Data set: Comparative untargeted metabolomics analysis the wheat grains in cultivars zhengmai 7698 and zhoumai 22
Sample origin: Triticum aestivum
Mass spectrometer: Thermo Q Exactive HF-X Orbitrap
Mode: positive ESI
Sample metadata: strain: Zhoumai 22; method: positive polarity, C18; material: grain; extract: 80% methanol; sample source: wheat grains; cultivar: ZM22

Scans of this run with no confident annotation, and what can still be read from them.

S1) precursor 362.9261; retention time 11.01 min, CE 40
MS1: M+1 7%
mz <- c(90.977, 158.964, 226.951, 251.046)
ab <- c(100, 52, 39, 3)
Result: Reads as inorganic or metal-containing ion. Estimated probability 0.80.

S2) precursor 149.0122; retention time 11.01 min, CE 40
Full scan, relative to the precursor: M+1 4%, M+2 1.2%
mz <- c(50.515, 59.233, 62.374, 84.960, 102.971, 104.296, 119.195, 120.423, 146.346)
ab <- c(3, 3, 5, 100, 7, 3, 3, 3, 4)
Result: Likely calcium adduct ion: CaC3H9O4+. Estimated probability 0.96.

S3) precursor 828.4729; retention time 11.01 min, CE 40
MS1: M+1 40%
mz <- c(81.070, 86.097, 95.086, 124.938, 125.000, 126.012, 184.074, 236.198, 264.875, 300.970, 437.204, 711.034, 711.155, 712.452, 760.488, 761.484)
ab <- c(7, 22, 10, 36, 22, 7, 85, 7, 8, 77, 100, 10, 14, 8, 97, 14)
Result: Low-mass fragments fit 95.086 C7H11+, 86.097 C5H12N+, 81.070 C6H9+.

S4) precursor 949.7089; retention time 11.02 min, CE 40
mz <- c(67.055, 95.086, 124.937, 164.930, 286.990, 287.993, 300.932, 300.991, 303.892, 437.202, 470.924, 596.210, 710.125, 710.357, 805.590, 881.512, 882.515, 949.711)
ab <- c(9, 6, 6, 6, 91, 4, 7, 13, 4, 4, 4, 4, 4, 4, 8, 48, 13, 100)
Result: Ion formula probably C57H98NaO9+. A better scan would help confirm this. Some main peaks are unassigned, so the spectrum may be mixed. The spectrum may be mixed.

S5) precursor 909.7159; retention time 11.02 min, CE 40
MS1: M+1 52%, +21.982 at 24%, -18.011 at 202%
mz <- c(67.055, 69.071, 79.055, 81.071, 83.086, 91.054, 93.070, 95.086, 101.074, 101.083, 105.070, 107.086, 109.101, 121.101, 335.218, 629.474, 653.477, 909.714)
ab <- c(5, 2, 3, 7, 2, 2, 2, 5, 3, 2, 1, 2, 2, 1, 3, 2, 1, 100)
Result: Ion formula probably C55H98NaO8+.
Peak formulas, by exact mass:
  67.055: C5H7+
  69.071: C5H9+
  79.055: C6H7+
  81.071: C6H9+
  83.086: C6H11+
  91.054: C7H7+
  93.070: C7H9+
  95.086: C7H11+
  105.070: C8H9+
  107.086: C8H11+
  109.101: C8H13+
  121.101: C9H13+
  653.477: C39H66NaO6+
  909.714: precursor

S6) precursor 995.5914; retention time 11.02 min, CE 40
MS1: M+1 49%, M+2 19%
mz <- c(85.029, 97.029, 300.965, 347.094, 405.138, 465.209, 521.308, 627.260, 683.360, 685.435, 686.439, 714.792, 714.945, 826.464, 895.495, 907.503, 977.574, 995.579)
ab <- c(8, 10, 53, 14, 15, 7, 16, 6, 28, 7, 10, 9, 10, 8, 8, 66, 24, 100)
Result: Low-mass fragments fit 97.029 C5H5O2+, 85.029 C4H5O2+.

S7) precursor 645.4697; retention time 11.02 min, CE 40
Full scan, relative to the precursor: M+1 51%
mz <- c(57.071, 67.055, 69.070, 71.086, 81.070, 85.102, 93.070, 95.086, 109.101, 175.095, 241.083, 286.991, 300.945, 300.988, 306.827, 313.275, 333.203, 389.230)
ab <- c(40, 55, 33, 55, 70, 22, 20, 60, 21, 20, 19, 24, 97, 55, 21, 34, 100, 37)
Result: C37H66NaO7+; most likely C37H66O7 as [M+Na]+. No structure assigned. A better scan would help confirm this. Estimated probability 0.86.
Peak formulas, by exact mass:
  57.071: C4H9+
  67.055: C5H7+
  69.070: C5H9+
  71.086: C5H11+
  81.070: C6H9+
  85.102: C6H13+
  93.070: C7H9+
  95.086: C7H11+
  109.101: C8H13+
  313.275: C19H37O3+
  389.230: C21H34NaO5+

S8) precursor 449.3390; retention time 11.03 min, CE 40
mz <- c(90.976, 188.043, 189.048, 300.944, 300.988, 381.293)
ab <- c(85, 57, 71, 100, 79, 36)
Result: Ion formula C29H46NaO2+; adduct and structure open. This ion alone may not settle the call. The spectrum may be mixed.

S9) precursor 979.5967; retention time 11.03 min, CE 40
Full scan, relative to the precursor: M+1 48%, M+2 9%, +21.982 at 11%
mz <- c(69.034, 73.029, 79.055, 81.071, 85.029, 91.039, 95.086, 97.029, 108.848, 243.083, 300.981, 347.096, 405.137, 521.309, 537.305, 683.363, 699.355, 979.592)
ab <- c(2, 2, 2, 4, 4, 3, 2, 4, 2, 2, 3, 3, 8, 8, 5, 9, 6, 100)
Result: Low-mass fragments fit 97.029 C5H5O2+, 95.086 C7H11+, 91.039 C3H7O3+, 85.029 C4H5O2+, 81.071 C6H9+, 79.055 C6H7+, 73.029 C3H5O2+, 69.034 C4H5O+.

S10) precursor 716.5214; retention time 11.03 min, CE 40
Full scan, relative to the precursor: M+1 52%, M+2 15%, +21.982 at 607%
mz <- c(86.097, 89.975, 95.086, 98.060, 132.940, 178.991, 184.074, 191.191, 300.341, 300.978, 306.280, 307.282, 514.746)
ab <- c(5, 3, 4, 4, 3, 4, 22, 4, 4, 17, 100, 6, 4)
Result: C39H75NO8P+; most likely C39H74NO8P as [M+H]+. No structure assigned. Class: Glycerophospholipids. Estimated probability 0.80.
Peak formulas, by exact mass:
  86.097: C5H12N+
  184.074: C5H15NO4P+
  306.280: C20H36NO+
Ranked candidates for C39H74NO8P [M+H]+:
  LNAPE 16:0/N-18:2, CCCCCC=CCC=CCCCCCCCC(=O)NCCOP(=O)(O)OCC(O)COC(=O)CCCCCCCCCCCCCCC, p=30%
  CCCCCC=CCC=CCCCCCCCC(=O)NCCOP(=O)(O)OCC(COCCCCCCCCCCCCCC)OC(C)=O, p=8%
  CCCCCC=CCC=CCCCCCCCCCCCCCCCC(=O)NCCOP(=O)(O)OCC(O)COC(=O)CCCCCCC, p=3%
  not listed, p=59%

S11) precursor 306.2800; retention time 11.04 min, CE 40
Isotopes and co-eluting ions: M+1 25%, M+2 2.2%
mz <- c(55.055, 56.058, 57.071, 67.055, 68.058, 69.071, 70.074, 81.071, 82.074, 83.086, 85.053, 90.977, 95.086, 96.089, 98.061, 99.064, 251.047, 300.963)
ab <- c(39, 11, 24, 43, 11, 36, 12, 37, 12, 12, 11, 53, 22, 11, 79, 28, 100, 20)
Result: Low-mass fragments fit 98.061 C5H8NO+, 95.086 C7H11+, 83.086 C6H11+, 81.071 C6H9+, 69.071 C5H9+, 67.055 C5H7+, 57.071 C4H9+.

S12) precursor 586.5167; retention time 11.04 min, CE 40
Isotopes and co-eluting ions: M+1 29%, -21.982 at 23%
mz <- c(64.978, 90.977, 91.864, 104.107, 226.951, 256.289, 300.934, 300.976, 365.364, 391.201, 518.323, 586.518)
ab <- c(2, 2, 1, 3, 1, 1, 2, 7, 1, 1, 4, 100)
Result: Ion formula C36H69NNaO3+; adduct and structure open. This ion alone may not settle the call.

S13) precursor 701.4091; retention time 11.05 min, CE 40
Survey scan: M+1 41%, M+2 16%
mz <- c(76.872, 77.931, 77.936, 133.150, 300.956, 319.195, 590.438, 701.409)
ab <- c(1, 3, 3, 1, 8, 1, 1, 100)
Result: Ion formula C42H63KO4P+; adduct and structure open. This ion alone may not settle the call.

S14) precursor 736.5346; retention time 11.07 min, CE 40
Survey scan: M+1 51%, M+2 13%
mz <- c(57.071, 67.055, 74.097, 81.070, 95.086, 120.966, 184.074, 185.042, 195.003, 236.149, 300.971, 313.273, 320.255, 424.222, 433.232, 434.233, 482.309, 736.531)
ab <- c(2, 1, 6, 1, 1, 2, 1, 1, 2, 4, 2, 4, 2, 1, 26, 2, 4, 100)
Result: Low-mass fragments fit 74.097 C4H12N+, 57.071 C4H9+.

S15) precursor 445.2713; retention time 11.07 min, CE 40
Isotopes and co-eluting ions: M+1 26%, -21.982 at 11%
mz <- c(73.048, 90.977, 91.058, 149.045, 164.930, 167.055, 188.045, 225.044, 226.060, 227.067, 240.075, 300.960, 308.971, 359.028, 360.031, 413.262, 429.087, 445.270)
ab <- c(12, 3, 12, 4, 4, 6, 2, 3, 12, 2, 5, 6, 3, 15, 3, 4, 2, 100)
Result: Reads as siloxane background ion. Estimated probability 0.95.

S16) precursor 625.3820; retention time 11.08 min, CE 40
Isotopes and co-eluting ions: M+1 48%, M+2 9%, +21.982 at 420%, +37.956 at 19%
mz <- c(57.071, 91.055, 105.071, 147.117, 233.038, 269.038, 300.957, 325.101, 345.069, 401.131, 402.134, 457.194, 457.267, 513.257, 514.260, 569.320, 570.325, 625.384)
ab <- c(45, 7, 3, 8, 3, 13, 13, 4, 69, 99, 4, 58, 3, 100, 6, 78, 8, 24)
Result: Precursor loses C4H8 to 569.320. Low-mass fragments fit 147.117 C11H15+, 91.055 C7H7+, 57.071 C4H9+.

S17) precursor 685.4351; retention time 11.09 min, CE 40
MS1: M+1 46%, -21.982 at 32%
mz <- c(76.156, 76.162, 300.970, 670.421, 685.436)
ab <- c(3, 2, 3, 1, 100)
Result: Ion formula C42H63NaO4P+; adduct and structure open. This ion alone may not settle the call.

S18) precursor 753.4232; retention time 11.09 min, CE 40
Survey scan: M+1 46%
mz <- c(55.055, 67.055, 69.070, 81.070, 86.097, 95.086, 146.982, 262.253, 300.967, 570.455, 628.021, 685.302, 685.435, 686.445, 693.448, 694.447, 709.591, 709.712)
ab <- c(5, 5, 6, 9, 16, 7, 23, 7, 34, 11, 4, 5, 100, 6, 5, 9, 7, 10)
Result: Low-mass fragments fit 95.086 C7H11+, 86.097 C5H12N+, 81.070 C6H9+, 69.070 C5H9+.

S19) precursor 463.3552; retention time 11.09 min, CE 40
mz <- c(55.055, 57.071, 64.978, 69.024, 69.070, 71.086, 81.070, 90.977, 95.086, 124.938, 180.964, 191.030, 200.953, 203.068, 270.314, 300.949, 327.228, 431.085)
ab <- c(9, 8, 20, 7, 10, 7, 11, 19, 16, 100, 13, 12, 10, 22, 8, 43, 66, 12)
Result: Low-mass fragments fit 95.086 C7H11+, 81.070 C6H9+, 71.086 C5H11+, 69.070 C5H9+, 57.071 C4H9+, 55.055 C4H7+. The spectrum may be mixed.

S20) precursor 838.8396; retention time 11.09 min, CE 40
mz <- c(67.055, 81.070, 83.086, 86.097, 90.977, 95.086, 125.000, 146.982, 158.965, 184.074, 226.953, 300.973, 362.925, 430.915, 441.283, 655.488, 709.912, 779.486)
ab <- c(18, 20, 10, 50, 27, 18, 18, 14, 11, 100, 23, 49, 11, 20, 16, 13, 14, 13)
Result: Low-mass fragments fit 95.086 C7H11+, 86.097 C5H12N+, 83.086 C6H11+, 81.070 C6H9+, 67.055 C5H7+. The spectrum may be mixed.

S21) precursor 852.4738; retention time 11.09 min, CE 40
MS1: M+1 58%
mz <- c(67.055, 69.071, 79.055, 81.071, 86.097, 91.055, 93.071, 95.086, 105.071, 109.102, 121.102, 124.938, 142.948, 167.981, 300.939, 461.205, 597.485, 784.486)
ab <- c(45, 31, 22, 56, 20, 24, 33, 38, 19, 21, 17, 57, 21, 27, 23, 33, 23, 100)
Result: Low-mass fragments fit 121.102 C9H13+, 105.071 C8H9+, 95.086 C7H11+, 93.071 C7H9+, 91.055 C7H7+, 86.097 C5H12N+, 81.071 C6H9+, 79.055 C6H7+, 69.071 C5H9+, 67.055 C5H7+.

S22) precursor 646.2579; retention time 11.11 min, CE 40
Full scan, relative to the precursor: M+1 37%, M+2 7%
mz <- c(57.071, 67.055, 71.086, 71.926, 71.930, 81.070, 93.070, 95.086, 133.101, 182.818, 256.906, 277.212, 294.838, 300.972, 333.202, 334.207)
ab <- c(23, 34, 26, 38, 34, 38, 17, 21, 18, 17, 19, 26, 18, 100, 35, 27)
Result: Low-mass fragments fit 133.101 C10H13+, 95.086 C7H11+, 93.070 C7H9+, 81.070 C6H9+, 71.086 C5H11+, 67.055 C5H7+, 57.071 C4H9+.

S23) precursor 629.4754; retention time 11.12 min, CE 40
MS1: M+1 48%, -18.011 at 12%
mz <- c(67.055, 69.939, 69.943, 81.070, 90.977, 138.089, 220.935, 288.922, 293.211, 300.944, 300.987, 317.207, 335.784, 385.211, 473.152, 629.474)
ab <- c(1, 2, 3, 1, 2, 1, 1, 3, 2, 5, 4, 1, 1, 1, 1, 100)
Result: Ion formula C37H66NaO6+; adduct and structure open. A better scan would help confirm this.

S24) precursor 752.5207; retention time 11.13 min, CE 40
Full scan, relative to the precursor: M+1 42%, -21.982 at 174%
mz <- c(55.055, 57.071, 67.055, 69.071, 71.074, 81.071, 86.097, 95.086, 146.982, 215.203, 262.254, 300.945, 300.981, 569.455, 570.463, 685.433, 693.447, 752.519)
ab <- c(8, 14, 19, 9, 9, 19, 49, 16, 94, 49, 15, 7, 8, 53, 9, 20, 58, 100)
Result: C40H76NNaO8P+; most likely C40H76NO8P as [M+Na]+. No structure assigned. Class: Glycerophospholipids. Estimated probability 0.84.
Peak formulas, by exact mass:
  55.055: C4H7+
  57.071: C4H9+
  67.055: C5H7+
  69.071: C5H9+
  81.071: C6H9+
  86.097: C5H12N+
  95.086: C7H11+
  146.982: C2H5NaO4P+
  262.254: C18H32N+
  570.463: C31H66NNaO4P+
  693.447: C37H67NaO8P+
  752.519: precursor

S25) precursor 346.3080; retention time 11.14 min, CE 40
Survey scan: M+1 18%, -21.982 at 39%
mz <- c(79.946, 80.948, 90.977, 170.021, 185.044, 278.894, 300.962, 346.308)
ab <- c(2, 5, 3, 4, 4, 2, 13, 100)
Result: Ion formula C21H41NNaO+; adduct and structure open. This ion alone may not settle the call.
